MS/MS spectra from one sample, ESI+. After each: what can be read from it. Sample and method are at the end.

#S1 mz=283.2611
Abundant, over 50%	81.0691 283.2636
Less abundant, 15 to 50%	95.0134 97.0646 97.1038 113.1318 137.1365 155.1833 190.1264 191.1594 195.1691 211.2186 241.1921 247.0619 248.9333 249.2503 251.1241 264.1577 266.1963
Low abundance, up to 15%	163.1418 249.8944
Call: The ion is C18H35O2+. This scan alone may not settle the call. Retention 5.8 min.

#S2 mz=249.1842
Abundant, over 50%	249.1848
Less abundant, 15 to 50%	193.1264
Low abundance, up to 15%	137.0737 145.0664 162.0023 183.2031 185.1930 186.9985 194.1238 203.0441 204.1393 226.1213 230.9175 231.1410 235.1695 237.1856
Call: Best ion formula, uncertain: C16H25O2+. This scan alone may not settle the call. Retention 5.9 min.

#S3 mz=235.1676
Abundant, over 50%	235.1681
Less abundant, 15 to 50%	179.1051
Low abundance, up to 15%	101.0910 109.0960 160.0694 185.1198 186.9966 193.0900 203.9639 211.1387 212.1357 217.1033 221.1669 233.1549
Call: Best ion formula, uncertain: C15H23O2+. This scan alone may not settle the call. Retention 5.9 min.

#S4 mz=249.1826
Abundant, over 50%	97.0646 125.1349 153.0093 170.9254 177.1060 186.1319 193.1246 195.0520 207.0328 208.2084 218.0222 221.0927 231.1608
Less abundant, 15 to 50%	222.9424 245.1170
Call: Best ion formula, uncertain: C16H25O2+. This scan alone may not settle the call. Retention 5.9 min.

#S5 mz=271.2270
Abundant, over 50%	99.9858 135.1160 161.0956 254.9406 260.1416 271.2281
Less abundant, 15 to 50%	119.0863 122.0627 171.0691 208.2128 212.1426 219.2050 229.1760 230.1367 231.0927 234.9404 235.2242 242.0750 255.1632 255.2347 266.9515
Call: Best ion formula, uncertain: C16H31O3+. This ion alone may not settle the call. Some main peaks are unassigned, so the spectrum may be mixed. Retention 6.0 min.

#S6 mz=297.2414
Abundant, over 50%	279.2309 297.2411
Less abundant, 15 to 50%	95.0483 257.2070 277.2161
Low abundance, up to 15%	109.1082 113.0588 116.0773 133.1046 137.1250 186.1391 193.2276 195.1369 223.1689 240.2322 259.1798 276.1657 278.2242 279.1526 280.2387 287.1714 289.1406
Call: Formula candidates: C18H33O3+ (47% of fragment height). If right, neutral C18H32O3, [M+H]+. Assuming C18H33O3+: peaks explained: 279.2309 C18H31O2+, 223.1689 C14H23O2+, 195.1369 C12H19O2+, 113.0588 C6H9O2+, 95.0483 C6H7O+. Precursor loses H2O to 279.2309. Retention 6.0 min.

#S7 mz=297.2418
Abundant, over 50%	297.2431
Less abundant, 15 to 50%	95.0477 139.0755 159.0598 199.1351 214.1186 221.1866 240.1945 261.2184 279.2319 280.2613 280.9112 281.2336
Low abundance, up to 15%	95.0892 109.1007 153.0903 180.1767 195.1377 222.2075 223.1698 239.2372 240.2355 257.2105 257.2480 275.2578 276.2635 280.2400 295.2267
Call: Best ion formula, uncertain: C18H33O3+. Retention 6.0 min.

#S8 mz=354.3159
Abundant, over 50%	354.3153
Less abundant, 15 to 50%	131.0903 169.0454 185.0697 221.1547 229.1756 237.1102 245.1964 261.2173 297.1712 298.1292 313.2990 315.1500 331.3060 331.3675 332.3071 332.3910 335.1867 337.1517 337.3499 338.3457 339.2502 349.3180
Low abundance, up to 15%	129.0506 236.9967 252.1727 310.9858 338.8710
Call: Best ion formula, uncertain: C23H41NNa+. This ion alone may not settle the call. Some main peaks are unassigned, so the spectrum may be mixed. Retention 6.0 min.

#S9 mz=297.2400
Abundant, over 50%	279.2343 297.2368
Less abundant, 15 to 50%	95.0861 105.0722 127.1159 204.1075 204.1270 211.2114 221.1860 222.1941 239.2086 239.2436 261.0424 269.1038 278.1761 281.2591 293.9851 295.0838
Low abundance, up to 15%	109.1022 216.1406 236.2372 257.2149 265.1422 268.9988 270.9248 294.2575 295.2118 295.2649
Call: By mass alone: 109.1022 C8H13+, 95.0861 C7H11+. Retention 6.1 min.

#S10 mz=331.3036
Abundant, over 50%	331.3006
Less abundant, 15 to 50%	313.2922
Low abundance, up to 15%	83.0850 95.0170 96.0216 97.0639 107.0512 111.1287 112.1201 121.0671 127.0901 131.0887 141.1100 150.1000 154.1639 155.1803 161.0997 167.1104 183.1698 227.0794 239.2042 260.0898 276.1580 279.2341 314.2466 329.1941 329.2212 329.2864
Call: Precursor loses H2O to 313.2922. By mass alone: 155.1803 C11H23+, 83.0850 C6H11+. Retention 6.1 min.

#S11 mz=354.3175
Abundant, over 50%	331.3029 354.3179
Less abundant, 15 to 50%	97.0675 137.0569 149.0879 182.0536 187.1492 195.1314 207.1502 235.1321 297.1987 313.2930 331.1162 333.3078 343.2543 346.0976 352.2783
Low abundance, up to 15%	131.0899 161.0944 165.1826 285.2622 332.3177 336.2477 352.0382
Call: Best ion formula, uncertain: C23H41NNa+. This ion alone may not settle the call. Some main peaks are unassigned, so the spectrum may be mixed. Retention 6.1 min.

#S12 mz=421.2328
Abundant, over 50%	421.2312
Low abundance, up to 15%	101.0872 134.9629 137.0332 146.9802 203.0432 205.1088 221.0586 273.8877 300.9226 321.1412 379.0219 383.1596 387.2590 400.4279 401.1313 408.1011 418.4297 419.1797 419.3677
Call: [M+Na]+ of C18H39O7P, probably Tri(butoxyethyl)phosphate, CCCCOCCOP(=O)(OCCOCCCC)OCCOCCCC. Retention 6.1 min.

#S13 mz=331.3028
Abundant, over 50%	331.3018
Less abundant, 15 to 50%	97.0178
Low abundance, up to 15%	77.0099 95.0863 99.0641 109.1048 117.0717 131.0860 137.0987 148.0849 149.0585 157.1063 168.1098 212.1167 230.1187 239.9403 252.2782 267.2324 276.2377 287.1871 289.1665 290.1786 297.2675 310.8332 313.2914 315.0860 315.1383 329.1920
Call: Precursor loses H2O to 313.2914. By mass alone: 95.0863 C7H11+. Retention 6.1 min.

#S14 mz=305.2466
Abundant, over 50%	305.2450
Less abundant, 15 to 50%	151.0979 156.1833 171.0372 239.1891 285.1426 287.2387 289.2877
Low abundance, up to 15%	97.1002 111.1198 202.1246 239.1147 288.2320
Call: Best ion formula, uncertain: C18H34NaO2+. This ion alone may not settle the call. Retention 6.1 min.

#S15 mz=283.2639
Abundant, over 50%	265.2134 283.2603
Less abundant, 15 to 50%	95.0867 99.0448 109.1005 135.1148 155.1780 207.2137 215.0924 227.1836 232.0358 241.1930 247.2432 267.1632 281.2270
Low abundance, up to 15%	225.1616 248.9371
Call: The ion is C18H35O2+. This scan alone may not settle the call. Some main peaks are unassigned, so the spectrum may be mixed. Retention 6.1 min.

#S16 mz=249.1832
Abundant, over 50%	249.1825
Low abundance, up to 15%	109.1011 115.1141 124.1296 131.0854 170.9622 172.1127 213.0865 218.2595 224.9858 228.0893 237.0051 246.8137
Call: Best ion formula, uncertain: C14H26NaO2+. This ion alone may not settle the call. Retention 6.2 min.

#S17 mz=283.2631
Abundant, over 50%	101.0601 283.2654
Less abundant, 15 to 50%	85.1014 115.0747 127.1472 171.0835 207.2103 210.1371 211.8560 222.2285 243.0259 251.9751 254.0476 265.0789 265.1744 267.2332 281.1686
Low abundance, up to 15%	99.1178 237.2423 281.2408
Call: Best ion formula, uncertain: C18H35O2+. Retention 6.2 min.

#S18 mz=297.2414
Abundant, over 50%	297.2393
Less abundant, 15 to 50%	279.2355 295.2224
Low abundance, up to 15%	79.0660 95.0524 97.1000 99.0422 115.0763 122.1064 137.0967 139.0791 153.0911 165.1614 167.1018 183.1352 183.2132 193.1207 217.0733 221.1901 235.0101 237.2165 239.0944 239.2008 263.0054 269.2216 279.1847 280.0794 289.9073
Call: Best ion formula, uncertain: C18H33O3+. This scan alone may not settle the call. Retention 6.2 min.

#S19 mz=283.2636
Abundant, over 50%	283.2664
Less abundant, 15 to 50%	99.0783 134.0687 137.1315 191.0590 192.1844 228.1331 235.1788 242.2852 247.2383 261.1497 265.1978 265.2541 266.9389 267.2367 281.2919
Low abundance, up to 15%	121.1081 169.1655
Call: Best ion formula, uncertain: C18H35O2+. This scan alone may not settle the call. Some main peaks are unassigned, so the spectrum may be mixed. Retention 6.2 min.

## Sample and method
Instrument: maXis
Study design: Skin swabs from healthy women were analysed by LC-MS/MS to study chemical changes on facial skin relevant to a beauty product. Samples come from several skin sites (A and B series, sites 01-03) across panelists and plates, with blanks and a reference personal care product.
Method: C18 reverse phase, ESI positive, maXis
Run type: blank
Study: Shiseido skin samples
Tags: skin, beauty products
Accession: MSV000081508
